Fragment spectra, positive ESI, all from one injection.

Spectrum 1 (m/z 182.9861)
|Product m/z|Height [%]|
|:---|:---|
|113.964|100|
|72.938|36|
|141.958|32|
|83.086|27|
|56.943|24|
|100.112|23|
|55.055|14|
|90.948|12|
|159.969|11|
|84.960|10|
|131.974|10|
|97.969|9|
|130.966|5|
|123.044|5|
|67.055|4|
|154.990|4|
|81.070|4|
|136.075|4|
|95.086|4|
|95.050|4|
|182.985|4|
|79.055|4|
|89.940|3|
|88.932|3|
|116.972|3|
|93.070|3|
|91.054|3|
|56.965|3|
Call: Likely inorganic or metal-containing ion. Retention 2.4 min.

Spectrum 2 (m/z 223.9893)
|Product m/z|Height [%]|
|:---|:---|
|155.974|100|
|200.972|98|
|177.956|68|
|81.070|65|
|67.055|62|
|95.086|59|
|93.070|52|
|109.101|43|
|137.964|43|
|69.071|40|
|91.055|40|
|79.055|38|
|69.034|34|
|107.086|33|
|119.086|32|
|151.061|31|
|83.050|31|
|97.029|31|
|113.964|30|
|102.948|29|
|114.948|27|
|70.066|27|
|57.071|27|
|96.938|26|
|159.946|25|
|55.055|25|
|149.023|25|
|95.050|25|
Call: Likely inorganic or metal-containing ion. This scan alone may not settle the call. Retention 2.3 min.

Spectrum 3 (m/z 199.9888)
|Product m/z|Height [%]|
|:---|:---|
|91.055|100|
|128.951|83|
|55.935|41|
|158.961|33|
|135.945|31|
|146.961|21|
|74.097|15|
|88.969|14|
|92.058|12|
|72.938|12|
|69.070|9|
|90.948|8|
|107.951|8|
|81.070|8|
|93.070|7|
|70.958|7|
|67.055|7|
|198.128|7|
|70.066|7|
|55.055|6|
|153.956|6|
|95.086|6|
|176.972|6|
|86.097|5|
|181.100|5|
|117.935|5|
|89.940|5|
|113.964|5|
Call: Probably not a sample metabolite as such: iron adduct ion, FeC5H8N2O3+. Retention 2.4 min.

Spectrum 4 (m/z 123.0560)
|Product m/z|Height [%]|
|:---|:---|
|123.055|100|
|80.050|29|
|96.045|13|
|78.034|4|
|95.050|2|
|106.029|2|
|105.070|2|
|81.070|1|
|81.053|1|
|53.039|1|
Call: Losses from the precursor: HCN to 96.045, HNCO to 80.050, CH3NO to 78.034. Low-mass fragments fit 96.045 C5H6NO+, 95.050 C6H7O+, 80.050 C5H6N+, 78.034 C5H4N+. Retention 2.4 min.

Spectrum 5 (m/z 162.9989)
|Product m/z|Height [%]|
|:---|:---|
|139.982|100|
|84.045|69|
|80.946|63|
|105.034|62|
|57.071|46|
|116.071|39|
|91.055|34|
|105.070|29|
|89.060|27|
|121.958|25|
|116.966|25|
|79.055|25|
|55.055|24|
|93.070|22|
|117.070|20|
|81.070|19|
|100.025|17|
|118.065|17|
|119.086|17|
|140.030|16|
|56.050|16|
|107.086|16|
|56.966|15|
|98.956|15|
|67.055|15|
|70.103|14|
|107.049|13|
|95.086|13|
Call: Likely inorganic or metal-containing ion. This scan alone may not settle the call. Retention 2.4 min.

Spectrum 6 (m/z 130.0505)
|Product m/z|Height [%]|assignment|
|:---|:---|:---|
|84.045|100|C4H6NO+ loss of CH2O2|
|86.097|41||
|130.050|13|C5H8NO3+ precursor|
|84.081|10||
|82.066|5||
|85.048|5||
|56.050|4||
Call: Likely Pyroglutamic acid, O=C1CCC(C(=O)O)N1 or a close isomer (C5H7NO3, [M+H]+). Retention 2.3 min.
Ranked candidates for C5H7NO3 [M+H]+: Pyroglutamic acid, O=C1CCC(C(=O)O)N1, p=0.39; 4-hydroxy-2,3-dihydro-1H-pyrrole-2-carboxylic acid, O=C(O)C1CC(O)=CN1, p=0.03; other, p=0.58

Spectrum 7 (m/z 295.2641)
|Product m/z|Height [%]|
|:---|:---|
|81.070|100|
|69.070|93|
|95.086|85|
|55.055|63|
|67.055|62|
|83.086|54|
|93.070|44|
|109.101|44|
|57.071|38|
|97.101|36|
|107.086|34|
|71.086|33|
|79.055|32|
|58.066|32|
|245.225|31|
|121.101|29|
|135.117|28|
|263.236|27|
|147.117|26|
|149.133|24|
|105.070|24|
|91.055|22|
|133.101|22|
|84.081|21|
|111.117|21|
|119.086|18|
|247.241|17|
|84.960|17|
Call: Low-mass fragments fit 149.133 C11H17+, 135.117 C10H15+, 111.117 C8H15+, 109.101 C8H13+, 107.086 C8H11+, 97.101 C7H13+, 95.086 C7H11+, 93.070 C7H9+, 91.055 C7H7+, 84.081 C5H10N+, 83.086 C6H11+, 81.070 C6H9+, 79.055 C6H7+, 71.086 C5H11+, 69.070 C5H9+, 67.055 C5H7+. Commonly read as 91.055 (benzyl or tropylium), 84.081 (lysine or pipecolate immonium), though other structures fit. Retention 2.4 min.

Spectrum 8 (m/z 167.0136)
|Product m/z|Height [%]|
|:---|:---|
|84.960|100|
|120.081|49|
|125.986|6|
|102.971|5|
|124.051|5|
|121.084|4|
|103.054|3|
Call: Probably not a sample metabolite as such: calcium adduct ion, CaC5H7N2O2+. Retention 2.4 min.

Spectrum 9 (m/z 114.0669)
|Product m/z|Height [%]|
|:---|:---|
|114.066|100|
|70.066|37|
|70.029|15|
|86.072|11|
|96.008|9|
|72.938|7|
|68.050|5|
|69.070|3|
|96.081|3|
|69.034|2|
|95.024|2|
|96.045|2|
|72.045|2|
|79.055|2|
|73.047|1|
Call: Losses from the precursor: CO to 86.072. Low-mass fragments fit 86.072 C3H8N3+, 70.066 C4H8N+, 70.029 C3H4NO+, 69.070 C5H9+, 69.034 C4H5O+, 68.050 C4H6N+. Commonly read as 70.066 (proline immonium), though other structures fit. Retention 2.3 min.

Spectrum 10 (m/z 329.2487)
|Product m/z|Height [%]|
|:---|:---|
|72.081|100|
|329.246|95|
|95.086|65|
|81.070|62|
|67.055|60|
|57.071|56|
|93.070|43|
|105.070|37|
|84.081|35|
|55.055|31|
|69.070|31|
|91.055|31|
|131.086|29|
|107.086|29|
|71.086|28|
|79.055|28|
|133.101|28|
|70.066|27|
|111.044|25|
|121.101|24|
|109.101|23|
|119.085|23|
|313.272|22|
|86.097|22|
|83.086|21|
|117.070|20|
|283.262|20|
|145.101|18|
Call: Low-mass fragments fit 133.101 C10H13+, 131.086 C10H11+, 119.085 C9H11+, 117.070 C9H9+, 111.044 C6H7O2+, 109.101 C8H13+, 107.086 C8H11+, 105.070 C8H9+, 95.086 C7H11+, 93.070 C7H9+, 91.055 C7H7+, 86.097 C5H12N+, 84.081 C5H10N+, 83.086 C6H11+, 81.070 C6H9+, 79.055 C6H7+, 72.081 C4H10N+, 71.086 C5H11+, 70.066 C4H8N+, 69.070 C5H9+, 67.055 C5H7+. Commonly read as 91.055 (benzyl or tropylium), 86.097 (leucine or isoleucine immonium), 84.081 (lysine or pipecolate immonium), though other structures fit. Retention 2.4 min.

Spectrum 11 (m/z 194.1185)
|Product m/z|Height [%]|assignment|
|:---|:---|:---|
|194.117|100|C11H16NO2+ precursor|
|135.044|91|C8H7O2+ loss of C3H9N|
|107.960|51||
|109.959|34||
|58.066|25|C3H8N+ loss of C8H8O2|
|107.049|19|C7H7O+ loss of C4H9NO|
|113.964|17||
|151.949|14||
|153.948|10||
|67.055|10|C5H7+ loss of C6H9NO2|
|81.070|9|C6H9+ loss of C5H7NO2|
|91.055|9|C7H7+ loss of C4H9NO2|
|79.055|9|C6H7+ loss of C5H9NO2|
|70.066|8|C4H8N+ loss of C7H8O2|
|89.060|8||
|108.961|8||
|93.070|8|C7H9+ loss of C4H7NO2|
|136.047|8||
|81.034|7|C5H5O+ loss of C6H11NO|
|105.070|6|C8H9+ loss of C3H7NO2|
|95.086|6|C7H11+ loss of C4H5NO2|
|138.066|5||
|72.938|5||
|133.101|5|C10H13+ loss of CH3NO2|
|109.065|5|C7H9O+ loss of C4H7NO|
|55.055|5|C4H7+ loss of C7H9NO2|
|107.086|5|C8H11+ loss of C3H5NO2|
|95.049|5|C6H7O+ loss of C5H9NO|
Call: C11H16NO2+; most likely C11H15NO2 as [M+H]+. No structure assigned. Retention 2.4 min.

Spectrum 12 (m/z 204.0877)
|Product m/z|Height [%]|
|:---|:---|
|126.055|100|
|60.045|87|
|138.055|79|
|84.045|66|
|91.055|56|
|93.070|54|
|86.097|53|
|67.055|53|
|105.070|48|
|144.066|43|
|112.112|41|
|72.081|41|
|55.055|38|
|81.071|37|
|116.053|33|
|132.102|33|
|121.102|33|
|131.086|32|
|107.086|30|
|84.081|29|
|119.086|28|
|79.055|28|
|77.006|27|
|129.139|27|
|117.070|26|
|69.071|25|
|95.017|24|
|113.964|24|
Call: Low-mass fragments fit 144.066 C6H10NO3+, 132.102 C6H14NO2+, 131.086 C10H11+, 126.055 C6H8NO2+, 86.097 C5H12N+, 84.081 C5H10N+, 84.045 C4H6NO+. Commonly read as 86.097 (leucine or isoleucine immonium), 84.081 (lysine or pipecolate immonium), 84.045 (glutamate or glutamine fragment), though other structures fit. Retention 2.4 min.

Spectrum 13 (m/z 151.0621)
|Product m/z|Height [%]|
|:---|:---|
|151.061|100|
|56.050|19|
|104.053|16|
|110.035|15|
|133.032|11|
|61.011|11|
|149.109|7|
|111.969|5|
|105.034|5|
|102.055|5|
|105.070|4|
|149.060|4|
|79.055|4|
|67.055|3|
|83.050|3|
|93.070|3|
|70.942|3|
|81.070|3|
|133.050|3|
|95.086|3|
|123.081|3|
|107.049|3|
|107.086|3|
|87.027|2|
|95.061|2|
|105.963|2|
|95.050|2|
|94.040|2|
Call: Ion formula C6H7N4O+; adduct and structure open. Retention 2.4 min.

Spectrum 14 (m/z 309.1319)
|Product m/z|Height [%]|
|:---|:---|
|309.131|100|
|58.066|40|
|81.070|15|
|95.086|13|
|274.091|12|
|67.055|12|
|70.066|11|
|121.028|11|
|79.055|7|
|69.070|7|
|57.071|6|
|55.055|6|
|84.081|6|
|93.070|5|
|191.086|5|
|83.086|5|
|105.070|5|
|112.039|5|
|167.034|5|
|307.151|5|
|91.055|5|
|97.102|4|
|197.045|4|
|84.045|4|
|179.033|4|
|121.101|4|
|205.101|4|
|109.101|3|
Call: Low-mass fragments fit 121.028 C7H5O2+, 112.039 C5H6NO2+, 109.101 C8H13+, 105.070 C8H9+, 97.102 C7H13+, 95.086 C7H11+, 93.070 C7H9+, 91.055 C7H7+, 84.081 C5H10N+, 84.045 C4H6NO+, 83.086 C6H11+, 81.070 C6H9+, 79.055 C6H7+, 70.066 C4H8N+, 69.070 C5H9+. Commonly read as 70.066 (proline immonium), though other structures fit. Retention 2.4 min.

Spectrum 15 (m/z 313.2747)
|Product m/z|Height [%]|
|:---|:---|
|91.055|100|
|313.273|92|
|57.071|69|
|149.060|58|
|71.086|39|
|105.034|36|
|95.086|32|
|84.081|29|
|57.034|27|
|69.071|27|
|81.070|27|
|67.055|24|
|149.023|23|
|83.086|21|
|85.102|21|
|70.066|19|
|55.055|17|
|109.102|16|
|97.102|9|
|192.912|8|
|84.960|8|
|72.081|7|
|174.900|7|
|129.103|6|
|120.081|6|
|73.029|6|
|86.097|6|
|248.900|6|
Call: Low-mass fragments fit 109.102 C8H13+, 97.102 C7H13+, 95.086 C7H11+, 91.055 C7H7+, 86.097 C5H12N+, 85.102 C6H13+, 84.081 C5H10N+, 83.086 C6H11+, 81.070 C6H9+, 73.029 C3H5O2+, 72.081 C4H10N+, 71.086 C5H11+, 70.066 C4H8N+, 67.055 C5H7+. Commonly read as 91.055 (benzyl or tropylium), 84.081 (lysine or pipecolate immonium), 70.066 (proline immonium), though other structures fit. Retention 2.3 min.

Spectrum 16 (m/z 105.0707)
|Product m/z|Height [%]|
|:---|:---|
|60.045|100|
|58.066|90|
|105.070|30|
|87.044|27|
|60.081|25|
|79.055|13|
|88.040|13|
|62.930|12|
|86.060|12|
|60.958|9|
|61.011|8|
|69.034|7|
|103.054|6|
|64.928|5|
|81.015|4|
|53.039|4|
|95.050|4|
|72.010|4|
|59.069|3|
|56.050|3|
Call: Low-mass fragments fit 103.054 C8H7+, 79.055 C6H7+. Retention 2.4 min.

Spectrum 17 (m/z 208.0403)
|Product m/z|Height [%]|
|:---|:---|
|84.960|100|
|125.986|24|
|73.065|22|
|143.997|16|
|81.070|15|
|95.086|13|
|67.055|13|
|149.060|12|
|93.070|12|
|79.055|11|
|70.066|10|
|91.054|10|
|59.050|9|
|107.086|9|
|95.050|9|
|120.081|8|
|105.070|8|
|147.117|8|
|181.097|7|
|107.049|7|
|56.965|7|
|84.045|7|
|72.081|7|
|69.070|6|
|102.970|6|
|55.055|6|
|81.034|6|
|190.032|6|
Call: Low-mass fragments fit 84.045 C4H6NO+, 73.065 C4H9O+, 72.081 C4H10N+, 70.066 C4H8N+. Retention 2.4 min.

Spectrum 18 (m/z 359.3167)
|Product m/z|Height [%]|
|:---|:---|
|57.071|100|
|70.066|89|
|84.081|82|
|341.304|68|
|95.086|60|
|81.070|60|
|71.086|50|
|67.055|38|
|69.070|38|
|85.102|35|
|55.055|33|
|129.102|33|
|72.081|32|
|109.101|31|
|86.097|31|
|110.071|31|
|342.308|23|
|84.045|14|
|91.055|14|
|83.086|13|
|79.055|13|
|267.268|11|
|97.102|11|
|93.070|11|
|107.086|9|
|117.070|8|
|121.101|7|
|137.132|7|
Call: Low-mass fragments fit 129.102 C6H13N2O+, 117.070 C9H9+, 110.071 C5H8N3+, 109.101 C8H13+, 107.086 C8H11+, 97.102 C7H13+, 95.086 C7H11+, 93.070 C7H9+, 91.055 C7H7+, 86.097 C5H12N+, 85.102 C6H13+, 84.081 C5H10N+, 84.045 C4H6NO+, 83.086 C6H11+, 81.070 C6H9+, 79.055 C6H7+, 72.081 C4H10N+, 71.086 C5H11+, 70.066 C4H8N+, 69.070 C5H9+, 67.055 C5H7+. Commonly read as 110.071 (histidine immonium), 86.097 (leucine or isoleucine immonium), 84.081 (lysine or pipecolate immonium), though other structures fit. Retention 2.3 min.

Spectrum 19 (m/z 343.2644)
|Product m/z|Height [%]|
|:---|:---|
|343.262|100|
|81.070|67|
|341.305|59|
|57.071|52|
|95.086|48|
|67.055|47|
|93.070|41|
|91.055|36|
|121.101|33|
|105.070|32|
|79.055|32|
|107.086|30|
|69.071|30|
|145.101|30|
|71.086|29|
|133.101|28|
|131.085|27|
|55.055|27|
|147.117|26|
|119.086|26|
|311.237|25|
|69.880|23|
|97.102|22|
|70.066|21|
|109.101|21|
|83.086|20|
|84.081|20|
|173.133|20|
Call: Low-mass fragments fit 173.133 C13H17+, 147.117 C11H15+, 131.085 C10H11+, 119.086 C9H11+, 109.101 C8H13+, 107.086 C8H11+, 105.070 C8H9+, 97.102 C7H13+, 95.086 C7H11+, 93.070 C7H9+, 91.055 C7H7+, 84.081 C5H10N+, 83.086 C6H11+, 81.070 C6H9+, 79.055 C6H7+, 71.086 C5H11+, 70.066 C4H8N+, 67.055 C5H7+. Commonly read as 91.055 (benzyl or tropylium), 84.081 (lysine or pipecolate immonium), 70.066 (proline immonium), though other structures fit. Retention 2.4 min.

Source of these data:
Instrument: Q Exactive Plus
Run type: blank
Method: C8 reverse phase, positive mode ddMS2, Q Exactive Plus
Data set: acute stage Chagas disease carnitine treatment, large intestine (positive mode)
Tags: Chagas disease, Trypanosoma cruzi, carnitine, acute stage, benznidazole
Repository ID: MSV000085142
